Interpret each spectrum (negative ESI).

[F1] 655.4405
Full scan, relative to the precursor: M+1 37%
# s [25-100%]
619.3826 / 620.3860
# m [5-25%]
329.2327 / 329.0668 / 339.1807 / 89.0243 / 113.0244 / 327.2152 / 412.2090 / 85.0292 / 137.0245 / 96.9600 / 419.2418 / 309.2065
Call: Ion formula C36H63O10-; adduct and structure open. A better scan would help confirm this. Observed at 232 s. Energy setting: 30.

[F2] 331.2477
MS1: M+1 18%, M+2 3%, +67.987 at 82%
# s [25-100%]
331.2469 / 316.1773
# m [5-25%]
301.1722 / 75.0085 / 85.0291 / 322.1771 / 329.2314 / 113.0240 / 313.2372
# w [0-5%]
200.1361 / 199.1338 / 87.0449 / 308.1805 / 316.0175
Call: Ion formula C18H35O5-; adduct and structure open. Observed at 235 s. Energy setting: 30.

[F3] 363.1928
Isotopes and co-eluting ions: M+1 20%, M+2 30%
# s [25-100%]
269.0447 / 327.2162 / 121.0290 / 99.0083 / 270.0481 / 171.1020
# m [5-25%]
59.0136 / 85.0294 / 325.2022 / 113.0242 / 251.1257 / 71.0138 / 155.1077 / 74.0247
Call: Ion formula C18H32ClO5-; adduct and structure open. Another ion of the same compound would help confirm this. Confidence 0.98. Observed at 235 s. Energy setting: 30.
Peak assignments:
- 59.0136: C2H3O2-
- 71.0138: C3H3O2-
- 85.0294: C4H5O2-
- 99.0083: C4H3O3-
- 113.0242: C5H5O3-
- 121.0290: C7H5O2-
- 155.1077: C9H15O2-
- 171.1020: C9H15O3-
- 327.2162: C18H31O5- (loss of HCl)

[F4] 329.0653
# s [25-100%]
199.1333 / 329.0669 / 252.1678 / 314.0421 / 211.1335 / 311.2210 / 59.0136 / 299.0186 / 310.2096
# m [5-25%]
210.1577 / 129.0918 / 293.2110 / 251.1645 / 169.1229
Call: C17H13O7-; most likely C17H14O7 as [M-H]-. No structure assigned. The spectrum may be mixed. Observed at 236 s. Energy setting: 30.

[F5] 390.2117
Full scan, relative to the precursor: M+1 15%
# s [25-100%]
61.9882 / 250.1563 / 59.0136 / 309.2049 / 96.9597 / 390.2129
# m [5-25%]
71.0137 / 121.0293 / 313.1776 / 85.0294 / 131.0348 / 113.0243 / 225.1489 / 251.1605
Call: Formula candidates: C18H32NO8- (score 0.89, explains 69%). Under C18H32NO8-: fragment formulas: 225.1489 C13H21O3-, 131.0348 C5H7O4-, 121.0293 C7H5O2-, 113.0243 C5H5O3-, 85.0294 C4H5O2-, 71.0137 C3H3O2-, 59.0136 C2H3O2-. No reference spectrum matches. Observed at 235 s. Energy setting: 30.

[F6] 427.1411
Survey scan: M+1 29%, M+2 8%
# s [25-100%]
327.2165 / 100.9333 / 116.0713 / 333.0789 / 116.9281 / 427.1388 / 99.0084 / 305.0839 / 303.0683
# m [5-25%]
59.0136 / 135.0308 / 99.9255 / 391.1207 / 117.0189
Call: Neutral losses: 2 H2O to 391.1207. Fragments with one fitting formula: 135.0308 C5H3N4O-, 117.0189 C4H5O4-, 116.0713 C5H10NO2-, 99.0084 C4H3O3-, 59.0136 C2H3O2-. No confident formula. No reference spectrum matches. Observed at 234 s. Energy setting: 30.

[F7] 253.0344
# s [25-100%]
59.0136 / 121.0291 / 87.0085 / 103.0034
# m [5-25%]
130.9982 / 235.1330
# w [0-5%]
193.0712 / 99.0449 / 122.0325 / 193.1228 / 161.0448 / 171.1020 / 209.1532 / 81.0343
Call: Tentatively Benzoyl meso-tartaric acid, O=C(OC(C(=O)O)C(O)C(=O)O)c1ccccc1 (C11H10O7, [M-H]-). Class: Benzene and substituted derivatives. Confidence 0.66. The spectrum may be mixed. Observed at 232 s. Energy setting: 30.
Peak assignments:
- 59.0136: C2H3O2-
- 87.0085: C3H3O3-
- 103.0034: C3H3O4-
- 121.0291: C7H5O2-
- 130.9982: C4H3O5-
Candidates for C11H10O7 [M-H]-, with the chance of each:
- Benzoyl meso-tartaric acid, O=C(OC(C(=O)O)C(O)C(=O)O)c1ccccc1: 0.66
- 4-benzoyloxy-2,3-dihydroxy-4-oxobutanoic acid, O=C(OC(=O)C(O)C(O)C(=O)O)c1ccccc1: 0.08
- not listed: 0.26

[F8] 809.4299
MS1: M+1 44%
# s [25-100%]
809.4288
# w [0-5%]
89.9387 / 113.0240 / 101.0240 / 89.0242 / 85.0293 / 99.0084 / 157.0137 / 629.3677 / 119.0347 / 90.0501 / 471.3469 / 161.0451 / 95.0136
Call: Best ion formula, uncertain: C42H65O15-. Confidence 0.87. Observed at 235 s. Energy setting: 30.
Peak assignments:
- 85.0293: C4H5O2-
- 89.0242: C3H5O3-
- 95.0136: C5H3O2-
- 99.0084: C4H3O3-
- 101.0240: C4H5O3-
- 113.0240: C5H5O3-
- 119.0347: C4H7O4-
- 157.0137: C6H5O5-
- 161.0451: C6H9O5-
- 471.3469: C30H47O4-
- 629.3677: C36H53O9-
- 809.4288: C42H65O15- (precursor)

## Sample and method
Source: Medicago sativa (alfalfa silage)
MS platform: Thermo Orbitrap Exploris 120
Preparation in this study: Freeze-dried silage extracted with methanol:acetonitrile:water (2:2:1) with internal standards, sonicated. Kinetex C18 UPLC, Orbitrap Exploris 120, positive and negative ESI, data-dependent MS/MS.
Material: alfalfa silage
Method: negative mode
Treatment: no inoculation (water spray control)
This injection: factor: No inoculation; chromatography: Reversed phase; Phenomenex Kinetex HILIC (50 x 2.1 mm, 2.6 μm)
Dataset: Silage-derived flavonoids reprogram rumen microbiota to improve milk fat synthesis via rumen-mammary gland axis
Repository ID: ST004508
